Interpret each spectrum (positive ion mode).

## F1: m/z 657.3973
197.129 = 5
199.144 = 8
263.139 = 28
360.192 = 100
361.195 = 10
Likely CC(C)C(N)C(=O)NC(C(=O)NC(C(=O)N1CCCC1C(=O)N1CCCC1C(=O)NC(Cc1ccccc1)C(=O)O)C(C)C)C(C)C or a close isomer (C34H52N6O7, [M+H]+). Likely class: Polypeptides. RT 211 s.
Fragment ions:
  197.129: C10H17N2O2+
  199.144: C10H19N2O2+
  263.139: C14H19N2O3+
  360.192: C19H26N3O4+
Structure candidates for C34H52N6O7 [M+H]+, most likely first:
  CC(C)C(N)C(=O)NC(C(=O)NC(C(=O)N1CCCC1C(=O)N1CCCC1C(=O)NC(Cc1ccccc1)C(=O)O)C(C)C)C(C)C, p=0.72
  something else, p=0.28

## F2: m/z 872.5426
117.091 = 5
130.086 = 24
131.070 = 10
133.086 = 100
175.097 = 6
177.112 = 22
Best ion formula, uncertain: C38H82NO20+. Likely class: Organooxygen compounds. RT 211 s.
Fragment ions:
  117.091: C6H13O2+
  131.070: C6H11O3+
  133.086: C6H13O3+
  175.097: C8H15O4+
  177.112: C8H17O4+

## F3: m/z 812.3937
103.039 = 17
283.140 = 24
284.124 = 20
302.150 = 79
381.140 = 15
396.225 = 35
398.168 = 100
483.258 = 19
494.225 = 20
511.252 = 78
Ion C38H54N9O11+, likely [M+H]+ of C38H53N9O11; structure open. RT 212 s.
Fragment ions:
  103.039: C4H7O3+
  284.124: C12H18N3O5+
  302.150: C16H20N3O3+
  511.252: C22H35N6O8+

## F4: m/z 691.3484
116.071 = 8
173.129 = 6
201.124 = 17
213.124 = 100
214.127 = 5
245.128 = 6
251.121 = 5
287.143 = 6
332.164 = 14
Best ion formula, uncertain: C33H51N6O8S+. RT 212 s.
Fragment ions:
  116.071: C5H10NO2+
  173.129: C8H17N2O2+
  201.124: C9H17N2O3+
  213.124: C10H17N2O3+
  245.128: C14H17N2O2+
  251.121: C13H19N2OS+

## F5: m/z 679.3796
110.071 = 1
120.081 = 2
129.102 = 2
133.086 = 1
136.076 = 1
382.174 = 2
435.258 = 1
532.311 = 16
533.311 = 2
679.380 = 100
Ion C34H52N6NaO7+, likely [M+Na]+ of C34H52N6O7; structure open. RT 213 s.
Fragment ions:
  110.071: C5H8N3+
  120.081: C8H10N+
  136.076: C8H10NO+
  382.174: C19H25N3NaO4+
  532.311: C25H43N5NaO6+
  679.380: C34H52N6NaO7+ (precursor)
Structure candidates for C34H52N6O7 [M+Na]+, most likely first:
  CC(C)C(N)C(=O)NC(C(=O)NC(C(=O)N1CCCC1C(=O)N1CCCC1C(=O)NC(Cc1ccccc1)C(=O)O)C(C)C)C(C)C, p=0.17
  something else, p=0.83

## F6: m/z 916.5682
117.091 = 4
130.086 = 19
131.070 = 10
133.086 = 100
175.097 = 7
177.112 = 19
Ion C40H86NO21+, likely [M+NH4]+ of C40H82O21; structure open. RT 215 s.
Fragment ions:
  117.091: C6H13O2+
  131.070: C6H11O3+
  133.086: C6H13O3+
  175.097: C8H15O4+
  177.112: C8H17O4+
Structure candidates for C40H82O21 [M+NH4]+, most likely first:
  OCCOCCOCCOCCOCCOCCOCCOCCOCCOCCOCCOCCOCCOCCOCCOCCOCCOCCOCCOCCO, p=0.46
  something else, p=0.54

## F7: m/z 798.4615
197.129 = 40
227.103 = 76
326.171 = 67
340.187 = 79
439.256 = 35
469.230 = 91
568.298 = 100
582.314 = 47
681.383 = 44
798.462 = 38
Not annotated. RT 216 s.

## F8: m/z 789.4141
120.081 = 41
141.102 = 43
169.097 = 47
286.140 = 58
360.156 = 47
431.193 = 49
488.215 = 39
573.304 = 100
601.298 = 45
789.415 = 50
Best ion formula, uncertain: C37H57N8O11+. RT 216 s.
Fragment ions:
  120.081: C8H10N+
  141.102: C7H13N2O+
  169.097: C8H13N2O2+
  286.140: C12H20N3O5+
  601.298: C29H41N6O8+
  789.415: C37H57N8O11+ (precursor)

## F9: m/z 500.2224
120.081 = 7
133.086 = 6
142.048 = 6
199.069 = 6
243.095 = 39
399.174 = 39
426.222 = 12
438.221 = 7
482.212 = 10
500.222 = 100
Ion C20H35N3NaO10+, likely [M+Na]+ of C20H35N3O10; structure open. Another ion of the same compound would help confirm this. RT 217 s.
Fragment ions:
  120.081: C8H10N+
  133.086: C6H13O3+
  142.048: C4H9NNaO3+
  199.069: C6H12N2NaO4+
  243.095: C8H16N2NaO5+
  399.174: C16H28N2NaO8+
  426.222: C18H33N3NaO7+ (C2H2O3 lost)
  438.221: C19H33N3NaO7+ (CH2O3 lost)
  482.212: C20H33N3NaO9+ (H2O lost)
  500.222: C20H35N3NaO10+ (precursor)

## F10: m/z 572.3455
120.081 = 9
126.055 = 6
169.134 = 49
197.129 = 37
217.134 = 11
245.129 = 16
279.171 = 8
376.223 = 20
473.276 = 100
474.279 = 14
Tentatively CC(C)CC(NC(=O)C(Cc1ccccc1)NC(=O)C1CCCN1C(=O)C1CCCN1C(=O)C(N)C(C)C)C(=O)O or a related isomer (C30H45N5O6, [M+H]+). Likely class: Polypeptides. RT 219 s.
Fragment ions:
  120.081: C8H10N+
  126.055: C6H8NO2+
  169.134: C9H17N2O+
  197.129: C10H17N2O2+
  217.134: C13H17N2O+
  245.129: C14H17N2O2+
  279.171: C15H23N2O3+
  376.223: C20H30N3O4+
  473.276: C25H37N4O5+ (C5H9NO lost)
Structure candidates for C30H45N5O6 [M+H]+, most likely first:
  CC(C)CC(NC(=O)C(Cc1ccccc1)NC(=O)C1CCCN1C(=O)C1CCCN1C(=O)C(N)C(C)C)C(=O)O, p=0.56
  CCC(C)C(NC(=O)C(Cc1ccccc1)NC(=O)C1CCCN1C(=O)C1CCCN1C(=O)C(N)C(C)C)C(=O)O (in silico), p=0.05
  something else, p=0.39

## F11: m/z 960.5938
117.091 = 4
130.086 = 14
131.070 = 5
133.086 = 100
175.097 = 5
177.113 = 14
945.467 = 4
Ion C42H90NO22+, likely [M+NH4]+ of C42H86O22; structure open. Likely class: Organooxygen compounds. RT 219 s.
Fragment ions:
  117.091: C6H13O2+
  131.070: C6H11O3+
  133.086: C6H13O3+
  175.097: C8H15O4+
  177.113: C8H17O4+
Structure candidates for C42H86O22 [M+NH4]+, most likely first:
  OCCOCCOCCOCCOCCOCCOCCOCCOCCOCCOCCOCCOCCOCCOCCOCCOCCOCCOCCOCCOCCO, p=0.46
  something else, p=0.54

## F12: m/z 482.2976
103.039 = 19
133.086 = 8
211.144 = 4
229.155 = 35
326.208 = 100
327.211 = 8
Fragments with one fitting formula: 133.086 C6H13O3+, 103.039 C4H7O3+. RT 221 s.

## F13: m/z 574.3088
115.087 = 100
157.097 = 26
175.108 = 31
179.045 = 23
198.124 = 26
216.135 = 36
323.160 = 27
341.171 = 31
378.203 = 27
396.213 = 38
Ion C25H44N5O10+, likely [M+H]+ of C25H43N5O10; structure open. RT 221 s.
Fragment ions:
  115.087: C5H11N2O+
  157.097: C7H13N2O2+
  175.108: C7H15N2O3+
  179.045: C8H7N2O3+
  198.124: C9H16N3O2+
  216.135: C9H18N3O3+
  323.160: C16H23N2O5+
  341.171: C16H25N2O6+
  378.203: C19H28N3O5+
  396.213: C19H30N3O6+

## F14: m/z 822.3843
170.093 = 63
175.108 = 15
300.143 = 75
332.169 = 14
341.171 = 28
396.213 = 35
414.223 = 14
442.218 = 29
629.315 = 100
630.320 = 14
Fragments with one fitting formula: 170.093 C7H12N3O2+. RT 223 s.

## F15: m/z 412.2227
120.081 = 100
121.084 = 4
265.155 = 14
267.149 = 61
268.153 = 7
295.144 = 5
Likely Phe-Phe-Val, CC(C)C(NC(=O)C(Cc1ccccc1)NC(=O)C(N)Cc1ccccc1)C(=O)O or a close isomer (C23H29N3O4, [M+H]+). Likely class: Carboxylic acids and derivatives. RT 224 s.
Fragment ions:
  120.081: C8H10N+
  265.155: C14H21N2O3+
  267.149: C17H19N2O+
  295.144: C18H19N2O2+
Structure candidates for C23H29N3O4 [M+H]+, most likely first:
  Phe-Phe-Val, CC(C)C(NC(=O)C(Cc1ccccc1)NC(=O)C(N)Cc1ccccc1)C(=O)O, p=0.73
  something else, p=0.27

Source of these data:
Species: Paraburkholderia sp. GV073
Acquired on: Q Exactive
Material: culture supernatant
Strain: Paraburkholderia sp. GV073
Extract: methanol-water (1:1)
Medium: R2A
Method: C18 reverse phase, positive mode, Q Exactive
Dataset: Populus trees 153 microbial isolates
Keywords: Populus tree, Plant-microbiome
Accession: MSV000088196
